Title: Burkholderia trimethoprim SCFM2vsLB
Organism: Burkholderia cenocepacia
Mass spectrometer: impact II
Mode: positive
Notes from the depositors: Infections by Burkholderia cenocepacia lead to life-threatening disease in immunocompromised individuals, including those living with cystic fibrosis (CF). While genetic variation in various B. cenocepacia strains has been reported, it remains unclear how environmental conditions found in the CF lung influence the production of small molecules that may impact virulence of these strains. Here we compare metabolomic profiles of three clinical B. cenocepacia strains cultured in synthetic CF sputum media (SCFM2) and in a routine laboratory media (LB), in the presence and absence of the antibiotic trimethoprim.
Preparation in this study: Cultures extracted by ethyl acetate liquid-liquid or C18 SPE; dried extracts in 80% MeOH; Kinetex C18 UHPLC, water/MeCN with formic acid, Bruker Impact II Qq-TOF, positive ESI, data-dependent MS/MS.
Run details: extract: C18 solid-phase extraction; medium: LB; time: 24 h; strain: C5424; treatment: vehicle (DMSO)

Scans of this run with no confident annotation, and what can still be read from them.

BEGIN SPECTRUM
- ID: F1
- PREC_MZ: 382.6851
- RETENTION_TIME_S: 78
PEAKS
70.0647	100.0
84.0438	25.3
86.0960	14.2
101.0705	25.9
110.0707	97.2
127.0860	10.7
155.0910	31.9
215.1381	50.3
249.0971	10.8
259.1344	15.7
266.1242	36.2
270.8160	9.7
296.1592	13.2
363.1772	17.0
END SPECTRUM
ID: By mass alone: 101.0705 C4H9N2O+, 86.0960 C5H12N+, 70.0647 C4H8N+. No formula scored well. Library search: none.

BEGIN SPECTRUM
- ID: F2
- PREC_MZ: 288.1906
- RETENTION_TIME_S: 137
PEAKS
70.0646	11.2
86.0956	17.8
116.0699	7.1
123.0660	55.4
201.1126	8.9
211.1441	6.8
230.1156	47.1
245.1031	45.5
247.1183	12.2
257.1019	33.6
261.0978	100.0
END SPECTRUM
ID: Tentative composition C13H26N3O4+. Some main peaks are unassigned, so the spectrum may be mixed.

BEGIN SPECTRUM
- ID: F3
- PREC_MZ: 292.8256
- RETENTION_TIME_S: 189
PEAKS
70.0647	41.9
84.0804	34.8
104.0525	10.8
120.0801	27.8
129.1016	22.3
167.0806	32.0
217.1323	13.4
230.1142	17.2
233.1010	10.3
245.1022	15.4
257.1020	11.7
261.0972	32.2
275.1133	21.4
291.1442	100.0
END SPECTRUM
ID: By mass alone: 84.0804 C5H10N+, 70.0647 C4H8N+. No formula scored well. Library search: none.

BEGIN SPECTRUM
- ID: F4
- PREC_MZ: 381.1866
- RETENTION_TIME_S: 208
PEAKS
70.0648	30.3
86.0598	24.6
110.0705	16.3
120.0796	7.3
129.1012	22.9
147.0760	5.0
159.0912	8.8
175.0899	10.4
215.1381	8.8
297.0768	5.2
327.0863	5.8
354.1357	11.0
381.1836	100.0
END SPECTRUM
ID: By mass alone: 86.0598 C4H8NO+, 70.0648 C4H8N+. No formula scored well. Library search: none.

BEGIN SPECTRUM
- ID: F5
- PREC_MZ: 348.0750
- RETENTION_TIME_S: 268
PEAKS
70.0645	5.9 [C4H8N+]
86.0957	6.9 [C5H12N+]
110.0709	9.1
129.1008	3.2
171.0290	5.0 [C8H11S2+ loss of C6H11NO3S]
199.0233	38.8 [C9H11OS2+ loss of C5H11NO2S]
211.9954	24.7
227.0189	20.6
245.9827	17.7
261.0060	100.0 [C10H13O2S3+ loss of C4H9NO]
348.0744	17.2 [precursor]
END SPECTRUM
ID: Tentative composition C14H22NO3S3+.

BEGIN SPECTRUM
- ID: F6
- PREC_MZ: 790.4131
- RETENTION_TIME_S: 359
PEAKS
70.0647	17.1 [C4H8N+]
120.0802	14.4 [C8H10N+]
136.0753	14.0 [C8H10NO+]
155.0805	20.2 [C7H11N2O2+]
217.1318	11.9 [C13H17N2O+]
229.1537	92.3 [C11H21N2O3+]
233.1280	23.0 [C13H17N2O2+]
237.1339	12.1
245.1274	10.9 [C14H17N2O2+]
261.1220	24.7 [C14H17N2O3+]
286.1747	36.4
383.2276	44.6
788.4987	10.4
790.4109	100.0 [precursor]
END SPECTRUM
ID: Likely CCC(C)C(NC(=O)C1CCCN1C(=O)CNC(=O)C1CCCN1C(=O)C(Cc1ccccc1)NC(=O)C1CCCN1C(=O)C(N)Cc1ccc(O)cc1)C(=O)O or a close isomer (C41H55N7O9, [M+H]+).
Chance of each structure for C41H55N7O9 [M+H]+: CCC(C)C(NC(=O)C1CCCN1C(=O)CNC(=O)C1CCCN1C(=O)C(Cc1ccccc1)NC(=O)C1CCCN1C(=O)C(N)Cc1ccc(O)cc1)C(=O)O, p=0.71; other, p=0.29

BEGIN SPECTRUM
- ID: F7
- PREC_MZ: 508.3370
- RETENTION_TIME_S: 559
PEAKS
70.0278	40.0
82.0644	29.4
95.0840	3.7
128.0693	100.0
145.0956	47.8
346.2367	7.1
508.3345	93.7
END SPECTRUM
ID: By mass alone: 70.0278 C3H4NO+. Candidate ion formulas, none certain: C27H46N3O6+ 0.14. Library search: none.

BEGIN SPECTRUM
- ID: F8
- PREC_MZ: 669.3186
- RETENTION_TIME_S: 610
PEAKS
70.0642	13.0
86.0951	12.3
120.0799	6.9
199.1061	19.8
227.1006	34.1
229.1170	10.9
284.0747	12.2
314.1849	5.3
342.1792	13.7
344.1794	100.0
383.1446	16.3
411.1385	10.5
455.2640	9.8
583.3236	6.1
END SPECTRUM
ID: By mass alone: 86.0951 C5H12N+, 70.0642 C4H8N+. No formula scored well. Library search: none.
